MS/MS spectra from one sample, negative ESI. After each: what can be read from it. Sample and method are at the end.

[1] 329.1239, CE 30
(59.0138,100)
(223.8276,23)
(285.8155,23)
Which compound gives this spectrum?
Ion formula probably C15H21O8-. Confidence 0.74. The spectrum may be mixed. RT = 16.7 min.
Peak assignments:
  59.0138: C2H3O2-

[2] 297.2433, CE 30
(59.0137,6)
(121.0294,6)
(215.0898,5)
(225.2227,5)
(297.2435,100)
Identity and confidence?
Ion formula C18H33O3-; adduct and structure open. The spectrum may be mixed. RT = 16.7 min

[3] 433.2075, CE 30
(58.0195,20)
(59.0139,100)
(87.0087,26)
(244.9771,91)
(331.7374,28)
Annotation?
Ion formula probably C20H33O10-. This scan alone may not settle the call. Some main peaks are unassigned, so the spectrum may be mixed. RT = 16.7 min

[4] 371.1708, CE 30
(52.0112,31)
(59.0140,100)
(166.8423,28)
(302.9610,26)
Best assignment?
Ion formula C18H27O8-; adduct and structure open. This scan alone may not settle the call. Confidence 0.97. The spectrum may be mixed. RT = 16.7 min.
Peak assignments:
  59.0140: C2H3O2-

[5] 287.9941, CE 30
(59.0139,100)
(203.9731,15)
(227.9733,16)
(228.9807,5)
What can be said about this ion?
Neutral losses: C2H4O2 to 227.9733. Ranked ion formulas (unconfirmed): C8H8N3O5P2- (94% of fragment height). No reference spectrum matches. RT = 16.7 min

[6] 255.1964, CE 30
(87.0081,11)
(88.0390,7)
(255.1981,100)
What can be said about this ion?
Ion formula C15H27O3-; adduct and structure open. This scan alone may not settle the call. Confidence 0.94. The spectrum may be mixed. RT = 16.7 min.
Peak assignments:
  255.1981: C15H27O3- (precursor)
  87.0081: C3H3O3- (C12H24 lost)

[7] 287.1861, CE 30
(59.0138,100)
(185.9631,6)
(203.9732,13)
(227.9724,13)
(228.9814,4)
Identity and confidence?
Ion formula probably C15H27O5-. This ion alone may not settle the call. Confidence 0.62. The spectrum may be mixed. RT = 16.7 min.
Peak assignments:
  59.0138: C2H3O2-

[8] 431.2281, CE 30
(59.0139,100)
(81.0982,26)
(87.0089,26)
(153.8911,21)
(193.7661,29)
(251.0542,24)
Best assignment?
Ion formula C21H35O9-; adduct and structure open. This scan alone may not settle the call. Confidence 0.95. The spectrum may be mixed. RT = 16.7 min.
Peak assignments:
  87.0089: C3H3O3-
  59.0139: C2H3O2-

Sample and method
Species: Caenorhabditis elegans
Mass spectrometer: Thermo Orbitrap ID-X Tribrid
Study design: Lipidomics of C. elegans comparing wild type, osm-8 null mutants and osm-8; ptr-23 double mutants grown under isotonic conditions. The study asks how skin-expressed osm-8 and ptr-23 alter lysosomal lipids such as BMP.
Medium: NGM plates with OP50, 51 mM NaCl
Method: negative mode lipidomics, C18
Time: day 1 adult
Genotype: osm-8(dr170) mutant
Material: whole worms (day 1 adults)
Dataset: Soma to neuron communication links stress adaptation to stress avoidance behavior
